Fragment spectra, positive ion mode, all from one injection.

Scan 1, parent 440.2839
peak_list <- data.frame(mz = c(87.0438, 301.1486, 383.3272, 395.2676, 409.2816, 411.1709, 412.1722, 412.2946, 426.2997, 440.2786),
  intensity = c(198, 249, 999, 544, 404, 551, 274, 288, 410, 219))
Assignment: Low-mass fragments fit 87.0438 C4H7O2+. Formula: undetermined. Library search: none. Observed at 145 s.

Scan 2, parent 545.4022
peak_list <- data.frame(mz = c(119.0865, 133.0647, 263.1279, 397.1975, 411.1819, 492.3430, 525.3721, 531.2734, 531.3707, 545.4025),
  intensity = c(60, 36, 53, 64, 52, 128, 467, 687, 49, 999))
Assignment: Best ion formula, uncertain: C28H58NaO8+. This ion alone may not settle the call. Observed at 146 s.

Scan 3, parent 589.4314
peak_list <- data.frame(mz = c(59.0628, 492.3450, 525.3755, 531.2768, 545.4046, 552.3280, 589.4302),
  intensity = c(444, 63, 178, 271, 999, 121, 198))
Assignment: Best ion formula, uncertain: C30H62NaO9+. This ion alone may not settle the call. Observed at 146 s.

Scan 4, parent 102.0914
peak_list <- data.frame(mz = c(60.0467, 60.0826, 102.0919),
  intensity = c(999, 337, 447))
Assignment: Best ion formula, uncertain: C5H12NO+. Some main peaks are unassigned, so the spectrum may be mixed. Observed at 149 s.

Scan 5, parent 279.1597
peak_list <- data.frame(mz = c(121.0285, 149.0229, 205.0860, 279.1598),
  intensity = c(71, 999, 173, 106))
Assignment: [M+H]+ of C16H22O4; a weak lead is Dibutyl phthalate, CCCCOC(=O)c1ccccc1C(=O)OCCCC or something close to it. Likely class: Benzene and substituted derivatives. Estimated probability 0.52. Observed at 149 s.
Assigned peaks: 121.0285 C7H5O2+ | 149.0229 C8H5O3+ | 205.0860 C12H13O3+ | 279.1598 C16H23O4+ (precursor)
Structure candidates for C16H22O4 [M+H]+, most likely first: Octyl hydrogen phthalate, CCCCCCCCOC(=O)c1ccccc1C(=O)O 0.30 | Dibutyl phthalate, CCCCOC(=O)c1ccccc1C(=O)OCCCC 0.09 | Butyl isobutyl phthalate, CCCCOC(=O)c1ccccc1C(=O)OCC(C)C 0.06 | Diisobutyl phthalate, CC(C)COC(=O)c1ccccc1C(=O)OCC(C)C 0.05 | none of these 0.50

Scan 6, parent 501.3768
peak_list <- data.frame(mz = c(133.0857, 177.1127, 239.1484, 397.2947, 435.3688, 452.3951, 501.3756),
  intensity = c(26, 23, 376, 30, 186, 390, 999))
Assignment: Best ion formula, uncertain: C26H54NaO7+. This scan alone may not settle the call. Estimated probability 0.73. Observed at 150 s.
Assigned peaks: 239.1484 C10H23O6+ | 435.3688 C24H51O6+ | 501.3756 C26H54NaO7+ (precursor)

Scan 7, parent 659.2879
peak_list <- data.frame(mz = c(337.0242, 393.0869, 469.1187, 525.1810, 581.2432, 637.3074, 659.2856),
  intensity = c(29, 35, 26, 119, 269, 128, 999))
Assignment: Best ion formula, uncertain: C33H50NaO8P2+. Estimated probability 0.66. Observed at 151 s.
Structure candidates for C33H50O8P2 [M+Na]+, most likely first: CC(C)(C)c1ccc(OP2(=O)OCC3(CO2)COP(=O)(Oc2ccc(C(C)(C)C)cc2C(C)(C)C)OC3)c(C(C)(C)C)c1 0.48 | none of these 0.52

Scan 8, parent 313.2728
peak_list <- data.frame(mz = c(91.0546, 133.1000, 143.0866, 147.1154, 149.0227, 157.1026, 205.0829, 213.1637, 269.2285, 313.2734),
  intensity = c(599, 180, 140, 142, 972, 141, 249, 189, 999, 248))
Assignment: Best ion formula, uncertain: C19H37O3+. May be an in-source fragment. Observed at 152 s.

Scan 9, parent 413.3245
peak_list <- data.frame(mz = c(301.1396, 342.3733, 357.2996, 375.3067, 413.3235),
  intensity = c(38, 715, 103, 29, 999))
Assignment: The ion is C22H46NaO5+. This ion alone may not settle the call. Observed at 152 s.

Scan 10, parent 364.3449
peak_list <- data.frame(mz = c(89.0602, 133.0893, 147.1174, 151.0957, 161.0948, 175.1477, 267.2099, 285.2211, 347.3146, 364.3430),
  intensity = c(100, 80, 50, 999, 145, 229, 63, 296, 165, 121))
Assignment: [M+NH4]+ of C20H42O4; a weak lead is 2-[2-(2-tetradecoxyethoxy)ethoxy]ethanol, CCCCCCCCCCCCCCOCCOCCOCCO or something close to it. This scan alone may not settle the call. Estimated probability 0.58. Observed at 155 s.
Assigned peaks: 147.1174 C11H15+ | 151.0957 C6H15O4+ | 175.1477 C13H19+ | 347.3146 C20H43O4+ | 364.3430 C20H46NO4+ (precursor)
Structure candidates for C20H42O4 [M+NH4]+, most likely first: 2-[2-(2-tetradecoxyethoxy)ethoxy]ethanol, CCCCCCCCCCCCCCOCCOCCOCCO 0.58 | none of these 0.42

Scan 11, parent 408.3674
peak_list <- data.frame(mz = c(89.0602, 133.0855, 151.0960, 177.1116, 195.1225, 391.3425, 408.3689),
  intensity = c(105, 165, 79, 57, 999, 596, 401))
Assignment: [M+NH4]+ of C22H46O5; a weak lead is 2-[2-[2-(2-tetradecoxyethoxy)ethoxy]ethoxy]ethanol, CCCCCCCCCCCCCCOCCOCCOCCOCCO or something close to it. Likely class: Organooxygen compounds. Estimated probability 0.51. Observed at 155 s.
Assigned peaks: 151.0960 C6H15O4+ | 195.1225 C8H19O5+ | 391.3425 C22H47O5+ | 408.3689 C22H50NO5+ (precursor)
Structure candidates for C22H46O5 [M+NH4]+, most likely first: 2-[2-[2-(2-tetradecoxyethoxy)ethoxy]ethoxy]ethanol, CCCCCCCCCCCCCCOCCOCCOCCOCCO 0.51 | none of these 0.49

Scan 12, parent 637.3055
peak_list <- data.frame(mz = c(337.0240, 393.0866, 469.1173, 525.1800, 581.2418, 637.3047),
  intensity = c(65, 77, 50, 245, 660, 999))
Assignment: Best ion formula, uncertain: C33H51O8P2+. This ion alone may not settle the call. Estimated probability 0.76. Observed at 160 s.
Assigned peaks: 393.0866 C15H23O8P2+ | 469.1173 C21H27O8P2+ | 525.1800 C25H35O8P2+ | 581.2418 C29H43O8P2+ | 637.3047 C33H51O8P2+ (precursor)

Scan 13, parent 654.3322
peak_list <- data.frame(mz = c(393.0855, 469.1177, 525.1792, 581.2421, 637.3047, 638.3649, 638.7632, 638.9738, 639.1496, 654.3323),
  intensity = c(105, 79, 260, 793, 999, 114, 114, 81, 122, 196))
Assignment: Tentatively CC(C)(C)c1ccc(OP2(=O)OCC3(CO2)COP(=O)(Oc2ccc(C(C)(C)C)cc2C(C)(C)C)OC3)c(C(C)(C)C)c1 (C33H50O8P2, [M+NH4]+). Estimated probability 0.62. Observed at 160 s.
Assigned peaks: 393.0855 C15H23O8P2+ | 469.1177 C21H27O8P2+ | 525.1792 C25H35O8P2+ | 581.2421 C29H43O8P2+ | 637.3047 C33H51O8P2+ | 654.3323 C33H54NO8P2+ (precursor)
Structure candidates for C33H50O8P2 [M+NH4]+, most likely first: CC(C)(C)c1ccc(OP2(=O)OCC3(CO2)COP(=O)(Oc2ccc(C(C)(C)C)cc2C(C)(C)C)OC3)c(C(C)(C)C)c1 0.62 | none of these 0.38

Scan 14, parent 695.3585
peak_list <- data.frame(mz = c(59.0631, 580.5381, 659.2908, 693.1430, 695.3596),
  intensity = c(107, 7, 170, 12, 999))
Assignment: Best ion formula, uncertain: C35H57N2O8P2+. This ion alone may not settle the call. Observed at 161 s.

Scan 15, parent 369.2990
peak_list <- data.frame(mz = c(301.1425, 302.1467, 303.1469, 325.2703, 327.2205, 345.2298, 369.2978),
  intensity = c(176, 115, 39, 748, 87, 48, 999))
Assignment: Best ion formula, uncertain: C22H41O4+. May be an in-source fragment. Some main peaks are unassigned, so the spectrum may be mixed. Observed at 165 s.

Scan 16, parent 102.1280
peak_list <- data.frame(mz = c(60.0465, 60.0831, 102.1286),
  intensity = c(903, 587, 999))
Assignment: Best ion formula, uncertain: C6H16N+. Some main peaks are unassigned, so the spectrum may be mixed. Observed at 165 s.

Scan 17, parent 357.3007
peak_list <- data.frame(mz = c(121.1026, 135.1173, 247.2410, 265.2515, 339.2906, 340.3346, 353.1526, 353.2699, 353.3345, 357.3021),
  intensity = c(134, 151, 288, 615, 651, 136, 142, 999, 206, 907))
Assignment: The ion is C21H41O4+. Observed at 169 s.

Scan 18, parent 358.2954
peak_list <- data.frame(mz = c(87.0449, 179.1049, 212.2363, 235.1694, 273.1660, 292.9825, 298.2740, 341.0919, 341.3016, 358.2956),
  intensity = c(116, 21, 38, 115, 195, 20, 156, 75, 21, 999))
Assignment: Best ion formula, uncertain: C20H40NO4+. Observed at 171 s.

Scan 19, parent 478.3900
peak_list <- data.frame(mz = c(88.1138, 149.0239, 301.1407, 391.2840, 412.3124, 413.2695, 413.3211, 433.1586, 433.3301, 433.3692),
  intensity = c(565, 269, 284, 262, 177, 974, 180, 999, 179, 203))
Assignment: Best ion formula, uncertain: C29H52NO4+. Some main peaks are unassigned, so the spectrum may be mixed. Observed at 175 s.

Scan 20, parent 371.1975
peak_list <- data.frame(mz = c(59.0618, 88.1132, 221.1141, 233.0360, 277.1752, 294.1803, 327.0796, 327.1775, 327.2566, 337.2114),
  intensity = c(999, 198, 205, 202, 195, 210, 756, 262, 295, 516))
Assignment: Mass differences fit H2S to 337.2114. Low-mass fragments fit 88.1132 C5H14N+. Formula: undetermined. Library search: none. Observed at 176 s.

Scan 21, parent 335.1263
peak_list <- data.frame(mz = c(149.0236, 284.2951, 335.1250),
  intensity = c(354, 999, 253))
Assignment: The ion is C19H20NaO4+. This ion alone may not settle the call. Some main peaks are unassigned, so the spectrum may be mixed. Observed at 179 s.

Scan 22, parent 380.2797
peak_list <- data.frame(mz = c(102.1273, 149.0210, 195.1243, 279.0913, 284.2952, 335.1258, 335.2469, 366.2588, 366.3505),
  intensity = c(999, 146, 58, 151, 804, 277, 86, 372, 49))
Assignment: Best ion formula, uncertain: C22H38NO4+. Observed at 179 s.

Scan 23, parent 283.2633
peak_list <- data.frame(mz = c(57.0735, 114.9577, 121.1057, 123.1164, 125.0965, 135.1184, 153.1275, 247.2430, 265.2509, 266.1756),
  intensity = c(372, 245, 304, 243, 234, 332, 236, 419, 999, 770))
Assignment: The ion is C18H35O2+. Some main peaks are unassigned, so the spectrum may be mixed. Observed at 181 s.

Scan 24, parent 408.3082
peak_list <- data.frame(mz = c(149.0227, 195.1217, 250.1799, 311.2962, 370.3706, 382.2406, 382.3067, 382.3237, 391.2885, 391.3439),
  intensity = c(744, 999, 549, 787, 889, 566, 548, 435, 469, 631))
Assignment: Best ion formula, uncertain: C24H42NO4+. This scan alone may not settle the call. Some main peaks are unassigned, so the spectrum may be mixed. Observed at 181 s.

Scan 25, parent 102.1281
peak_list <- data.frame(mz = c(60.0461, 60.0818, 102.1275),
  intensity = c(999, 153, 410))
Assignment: C6H16N+; most likely C6H15N as [M+H]+. No structure assigned. Some main peaks are unassigned, so the spectrum may be mixed. Observed at 188 s.

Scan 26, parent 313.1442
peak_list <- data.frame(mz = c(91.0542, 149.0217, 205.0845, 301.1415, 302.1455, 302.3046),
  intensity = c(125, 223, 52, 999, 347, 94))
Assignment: Likely Benzyl butyl phthalate, CCCCOC(=O)c1ccccc1C(=O)OCc1ccccc1 or a close isomer (C19H20O4, [M+H]+). This scan alone may not settle the call. Estimated probability 0.84. Observed at 189 s.
Assigned peaks: 91.0542 C7H7+ | 205.0845 C12H13O3+
Structure candidates for C19H20O4 [M+H]+, most likely first: Benzyl butyl phthalate, CCCCOC(=O)c1ccccc1C(=O)OCc1ccccc1 0.84 | none of these 0.16

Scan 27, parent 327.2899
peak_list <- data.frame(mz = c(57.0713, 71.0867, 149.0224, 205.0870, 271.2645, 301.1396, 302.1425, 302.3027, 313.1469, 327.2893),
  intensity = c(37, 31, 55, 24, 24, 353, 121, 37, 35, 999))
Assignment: The ion is C20H39O3+. This scan alone may not settle the call. Observed at 189 s.

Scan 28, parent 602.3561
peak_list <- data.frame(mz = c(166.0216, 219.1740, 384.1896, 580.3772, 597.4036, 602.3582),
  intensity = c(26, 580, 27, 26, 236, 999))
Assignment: Likely Cn1c(=O)n(Cc2cc(C(C)(C)C)c(O)c(C(C)(C)C)c2)c(=O)n(Cc2cc(C(C)(C)C)c(O)c(C(C)(C)C)c2)c1=O (C34H49N3O5, [M+Na]+). Likely class: Benzene and substituted derivatives. Estimated probability 0.77. Observed at 190 s.
Assigned peaks: 166.0216 C4H5N3NaO3+ | 219.1740 C15H23O+ | 602.3582 C34H49N3NaO5+ (precursor)
Structure candidates for C34H49N3O5 [M+Na]+, most likely first: Cn1c(=O)n(Cc2cc(C(C)(C)C)c(O)c(C(C)(C)C)c2)c(=O)n(Cc2cc(C(C)(C)C)c(O)c(C(C)(C)C)c2)c1=O 0.77 | none of these 0.23

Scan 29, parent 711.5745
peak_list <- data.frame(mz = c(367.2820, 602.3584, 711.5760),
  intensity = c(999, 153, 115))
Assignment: Tentatively the lipid MG 17:0 (C20H40O4, [2M+Na]+). This ion alone may not settle the call. Estimated probability 0.58. Observed at 190 s.

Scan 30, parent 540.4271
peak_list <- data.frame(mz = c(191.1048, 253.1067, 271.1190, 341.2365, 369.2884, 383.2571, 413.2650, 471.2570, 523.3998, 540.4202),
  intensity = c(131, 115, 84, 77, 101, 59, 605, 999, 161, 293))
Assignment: Best ion formula, uncertain: C31H58NO6+. This ion alone may not settle the call. Some main peaks are unassigned, so the spectrum may be mixed. Observed at 192 s.

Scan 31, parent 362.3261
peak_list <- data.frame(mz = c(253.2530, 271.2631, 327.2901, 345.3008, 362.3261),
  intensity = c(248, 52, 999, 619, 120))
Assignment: Likely the lipid MG 17:0 (C20H40O4, [M+NH4]+). Estimated probability 0.83. Observed at 196 s.
Assigned peaks: 253.2530 C17H33O+ | 271.2631 C17H35O2+ | 327.2901 C20H39O3+ | 345.3008 C20H41O4+ | 362.3261 C20H44NO4+ (precursor)

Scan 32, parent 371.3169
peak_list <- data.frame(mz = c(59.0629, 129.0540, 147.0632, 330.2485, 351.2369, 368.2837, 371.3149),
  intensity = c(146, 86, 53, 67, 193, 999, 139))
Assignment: The ion is C22H43O4+. This scan alone may not settle the call. Some main peaks are unassigned, so the spectrum may be mixed. Observed at 197 s.

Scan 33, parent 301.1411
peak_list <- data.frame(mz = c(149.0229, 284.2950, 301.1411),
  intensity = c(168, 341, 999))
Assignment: Best ion formula, uncertain: C16H22NaO4+. Observed at 200 s.

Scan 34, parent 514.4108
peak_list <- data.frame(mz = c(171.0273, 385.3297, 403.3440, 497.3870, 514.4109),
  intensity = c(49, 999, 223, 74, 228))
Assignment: Best ion formula, uncertain: C29H56NO6+. This scan alone may not settle the call. Estimated probability 0.72. Observed at 204 s.
Assigned peaks: 171.0273 C7H7O5+ | 385.3297 C23H45O4+ | 497.3870 C29H53O6+ | 514.4109 C29H56NO6+ (precursor)

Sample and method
Method: QTOF positive mode
Run type: pooled QC
Title: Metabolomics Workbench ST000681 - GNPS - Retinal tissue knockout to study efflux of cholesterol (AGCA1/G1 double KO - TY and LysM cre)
